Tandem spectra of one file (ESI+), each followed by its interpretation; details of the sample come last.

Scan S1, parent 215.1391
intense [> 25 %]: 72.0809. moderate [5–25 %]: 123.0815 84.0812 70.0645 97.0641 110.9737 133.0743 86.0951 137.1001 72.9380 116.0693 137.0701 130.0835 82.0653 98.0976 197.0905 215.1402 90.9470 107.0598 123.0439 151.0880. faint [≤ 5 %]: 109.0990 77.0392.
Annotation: Ion C10H19N2O3+, likely [M+H]+ of C10H18N2O3; structure open. Class: Carboxylic acids and derivatives. Confidence 0.77. Observed at 0.3 min.
Peak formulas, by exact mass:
  70.0645: C4H8N+
  72.0809: C4H10N+
  77.0392: C6H5+
  82.0653: C5H8N+
  84.0812: C5H10N+
  97.0641: C6H9O+
  107.0598: C6H7N2+
  215.1402: precursor

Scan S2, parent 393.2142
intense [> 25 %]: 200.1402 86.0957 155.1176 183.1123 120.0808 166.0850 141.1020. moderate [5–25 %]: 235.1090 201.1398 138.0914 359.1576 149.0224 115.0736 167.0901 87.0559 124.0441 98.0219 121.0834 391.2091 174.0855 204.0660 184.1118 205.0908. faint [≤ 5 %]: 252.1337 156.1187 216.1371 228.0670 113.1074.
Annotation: [M+H]+ of C19H28N4O5; a weak lead is Asn-Leu-Phe, CC(C)CC(NC(=O)C(N)CC(N)=O)C(=O)NC(Cc1ccccc1)C(=O)O or something close to it. Class: Polypeptides. Confidence 0.52. Observed at 3.8 min.
Peak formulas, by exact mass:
  86.0957: C5H12N+
  87.0559: C3H7N2O+
  113.1074: C6H13N2+
  120.0808: C8H10N+
  138.0914: C8H12NO+
  141.1020: C7H13N2O+
  149.0224: C8H5O3+
  155.1176: C8H15N2O+
  166.0850: C9H12NO2+
  183.1123: C9H15N2O2+
  184.1118: C13H14N+
  204.0660: C11H10NO3+
  216.1371: C14H18NO+
  252.1337: C12H18N3O3+
Candidates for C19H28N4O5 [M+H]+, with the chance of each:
  6% Asn-Ile-Phe, CCC(C)C(NC(=O)C(N)CC(N)=O)C(=O)NC(Cc1ccccc1)C(=O)O
  5% Asn-Leu-Phe, CC(C)CC(NC(=O)C(N)CC(N)=O)C(=O)NC(Cc1ccccc1)C(=O)O
  89% other

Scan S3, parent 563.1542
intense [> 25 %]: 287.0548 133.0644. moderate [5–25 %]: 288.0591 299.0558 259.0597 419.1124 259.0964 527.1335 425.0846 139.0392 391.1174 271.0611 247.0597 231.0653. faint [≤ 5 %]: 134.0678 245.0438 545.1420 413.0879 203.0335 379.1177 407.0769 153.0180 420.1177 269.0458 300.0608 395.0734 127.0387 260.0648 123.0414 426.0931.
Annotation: Ion C30H27O11+, likely [M+H]+ of C30H26O11; structure open. Class: Flavonoids. Confidence 0.86. Observed at 4.4 min.
Peak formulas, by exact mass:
  133.0644: C9H9O+
  139.0392: C7H7O3+
  231.0653: C13H11O4+
  247.0597: C13H11O5+
  259.0597: C14H11O5+
  259.0964: C15H15O4+
  287.0548: C15H11O6+
  391.1174: C23H19O6+
  419.1124: C24H19O7+
  425.0846: C22H17O9+
  527.1335: C30H23O9+ loss of 2 H2O

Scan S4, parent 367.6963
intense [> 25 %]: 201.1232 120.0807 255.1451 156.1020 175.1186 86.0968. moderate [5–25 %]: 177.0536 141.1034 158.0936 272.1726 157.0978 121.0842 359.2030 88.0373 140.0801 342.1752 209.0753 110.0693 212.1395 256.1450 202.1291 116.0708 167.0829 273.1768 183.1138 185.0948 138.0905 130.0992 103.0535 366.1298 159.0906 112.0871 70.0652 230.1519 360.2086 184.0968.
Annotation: Fragments with one fitting formula: 156.1020 C8H14NO2+, 120.0807 C8H10N+, 116.0708 C5H10NO2+, 103.0535 C8H7+, 86.0968 C5H12N+, 70.0652 C4H8N+. Often a marker: 120.0807 (phenylalanine immonium), 86.0968 (leucine or isoleucine immonium); isomers are possible. Observed at 3.5 min.

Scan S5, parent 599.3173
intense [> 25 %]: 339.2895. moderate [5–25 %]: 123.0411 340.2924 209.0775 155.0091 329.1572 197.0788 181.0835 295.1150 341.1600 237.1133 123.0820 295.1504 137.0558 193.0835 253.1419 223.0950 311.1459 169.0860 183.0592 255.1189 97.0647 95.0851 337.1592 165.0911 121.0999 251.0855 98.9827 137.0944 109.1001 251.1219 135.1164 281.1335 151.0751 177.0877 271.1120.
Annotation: Ion formula C27H52O12P+; adduct and structure open. This scan alone may not settle the call. Observed at 7.0 min.

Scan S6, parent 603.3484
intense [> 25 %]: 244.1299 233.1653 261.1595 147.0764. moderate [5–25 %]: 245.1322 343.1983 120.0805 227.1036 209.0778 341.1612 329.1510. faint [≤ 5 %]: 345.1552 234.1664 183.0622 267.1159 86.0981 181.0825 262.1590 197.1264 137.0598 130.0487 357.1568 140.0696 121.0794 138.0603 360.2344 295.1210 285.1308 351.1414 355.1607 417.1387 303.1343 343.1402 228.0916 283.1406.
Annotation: Fragments with one fitting formula: 147.0764 C5H11N2O3+, 120.0805 C8H10N+. Observed at 3.8 min.

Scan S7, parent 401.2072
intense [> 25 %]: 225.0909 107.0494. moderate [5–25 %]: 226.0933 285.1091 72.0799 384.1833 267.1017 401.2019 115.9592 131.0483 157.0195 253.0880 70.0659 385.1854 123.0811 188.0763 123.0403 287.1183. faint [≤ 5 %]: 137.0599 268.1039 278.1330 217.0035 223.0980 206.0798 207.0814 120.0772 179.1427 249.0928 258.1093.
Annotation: Tentative composition C22H29N2O5+. Confidence 0.81. Observed at 3.8 min.
Peak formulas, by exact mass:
  70.0659: C4H8N+
  72.0799: C4H10N+
  107.0494: C7H7O+
  131.0483: C9H7O+
  179.1427: C12H19O+
  206.0798: C11H12NO3+
  225.0909: C15H13O2+
  267.1017: C17H15O3+
  287.1183: C19H15N2O+
  401.2019: precursor

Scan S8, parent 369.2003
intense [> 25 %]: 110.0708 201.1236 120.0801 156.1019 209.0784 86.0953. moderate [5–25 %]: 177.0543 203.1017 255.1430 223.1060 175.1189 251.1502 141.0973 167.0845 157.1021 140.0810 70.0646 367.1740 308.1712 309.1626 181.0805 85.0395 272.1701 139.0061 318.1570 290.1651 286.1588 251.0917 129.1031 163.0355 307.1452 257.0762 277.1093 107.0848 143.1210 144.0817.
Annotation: Fragments with one fitting formula: 156.1019 C8H14NO2+, 140.0810 C6H10N3O+, 120.0801 C8H10N+, 110.0708 C5H8N3+, 107.0848 C8H11+, 85.0395 C3H5N2O+, 70.0646 C4H8N+. Often a marker: 120.0801 (phenylalanine immonium), 110.0708 (histidine immonium); isomers are possible. Observed at 3.6 min.

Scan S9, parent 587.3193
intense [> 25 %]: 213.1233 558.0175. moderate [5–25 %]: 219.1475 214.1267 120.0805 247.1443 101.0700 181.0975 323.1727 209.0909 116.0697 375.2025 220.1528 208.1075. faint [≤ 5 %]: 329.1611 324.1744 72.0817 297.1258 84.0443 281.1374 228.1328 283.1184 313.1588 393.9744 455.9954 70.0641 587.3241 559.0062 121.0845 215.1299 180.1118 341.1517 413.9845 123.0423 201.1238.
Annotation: Fragments with one fitting formula: 120.0805 C8H10N+, 116.0697 C5H10NO2+. Observed at 3.5 min.

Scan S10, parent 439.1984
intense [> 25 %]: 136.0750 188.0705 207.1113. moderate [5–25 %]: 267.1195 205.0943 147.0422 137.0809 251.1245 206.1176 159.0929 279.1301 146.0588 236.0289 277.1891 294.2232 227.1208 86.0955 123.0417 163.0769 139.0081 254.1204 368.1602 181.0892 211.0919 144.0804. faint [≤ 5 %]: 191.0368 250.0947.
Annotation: [M+H]+ of C23H26N4O5; a weak lead is CC(N)C(=O)NC(Cc1ccc(O)cc1)C(=O)NC(Cc1c[nH]c2ccccc12)C(=O)O or something close to it. Confidence 0.52. Observed at 3.7 min.
Peak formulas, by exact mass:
  86.0955: C5H12N+
  136.0750: C8H10NO+
  144.0804: C10H10N+
  146.0588: C9H8NO+
  147.0422: C7H5N3O+•
  188.0705: C11H10NO2+
  206.1176: C12H16NO2+
  236.0289: C9H6N3O5+
  368.1602: C20H22N3O4+ loss of C3H5NO
Candidates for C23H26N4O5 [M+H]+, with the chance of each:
  44% CC(N)C(=O)NC(Cc1ccc(O)cc1)C(=O)NC(Cc1c[nH]c2ccccc12)C(=O)O
  56% other

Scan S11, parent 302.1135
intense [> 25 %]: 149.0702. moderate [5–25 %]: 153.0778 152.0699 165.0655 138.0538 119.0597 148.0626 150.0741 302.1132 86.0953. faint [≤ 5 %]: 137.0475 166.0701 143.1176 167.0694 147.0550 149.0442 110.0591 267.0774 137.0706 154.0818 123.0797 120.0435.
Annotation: [M+H]+ of C15H15N3O4; best candidate, uncertain: Cc1ncc(CO)c(C=NNc2ccc(C(=O)O)cc2)c1O. Confidence 0.52. Observed at 3.6 min.
Peak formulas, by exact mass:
  119.0597: C7H7N2+
  138.0538: C7H8NO2+
  148.0626: C8H8N2O+•
  149.0702: C8H9N2O+
  152.0699: C8H10NO2+
  153.0778: C8H11NO2+•
  165.0655: C8H9N2O2+
  302.1132: precursor
Candidates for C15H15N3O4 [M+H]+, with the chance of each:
  52% Cc1ncc(CO)c(C=NNc2ccc(C(=O)O)cc2)c1O
  8% Cc1ncc(CO)c(C=NN=Cc2ccc(O)c(O)c2)c1O
  40% other

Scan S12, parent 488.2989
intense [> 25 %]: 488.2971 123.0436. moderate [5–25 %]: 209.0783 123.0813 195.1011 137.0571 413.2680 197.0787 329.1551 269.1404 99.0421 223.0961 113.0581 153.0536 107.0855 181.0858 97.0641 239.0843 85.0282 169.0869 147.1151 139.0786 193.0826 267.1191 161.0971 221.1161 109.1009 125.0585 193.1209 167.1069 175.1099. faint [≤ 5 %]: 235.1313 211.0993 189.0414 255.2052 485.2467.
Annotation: Tentative composition C26H43NNaO6+. This scan alone may not settle the call. Confidence 0.70. Observed at 5.3 min.
Peak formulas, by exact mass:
  85.0282: C4H5O2+
  97.0641: C6H9O+
  99.0421: C3H8NaO2+
  107.0855: C8H11+
  109.1009: C8H13+
  125.0585: C7H9O2+
  153.0536: C8H9O3+
  167.1069: C10H15O2+
  175.1099: C10H16NaO+
  189.0414: C10H7NO3+•
  193.0826: C9H14NaO3+
  193.1209: C12H17O2+
  211.0993: C14H13NO+•
  221.1161: C13H17O3+
  223.0961: C12H15O4+
  267.1191: C12H20NaO5+
  413.2680: C26H37O4+ loss of H6NNaO2
  488.2971: precursor

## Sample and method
Species named by the depositors: Homo sapiens
Acquired on: maXis
Preparation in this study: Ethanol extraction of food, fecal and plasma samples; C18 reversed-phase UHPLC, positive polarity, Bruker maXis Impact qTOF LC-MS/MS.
This injection: extract: ethanol; method: C18 RP-UHPLC, positive polarity, Bruker maXis Impact
Title: CIAO C18-LC-MS/MS Positive Polarity
Keywords: fecal, plasma, food
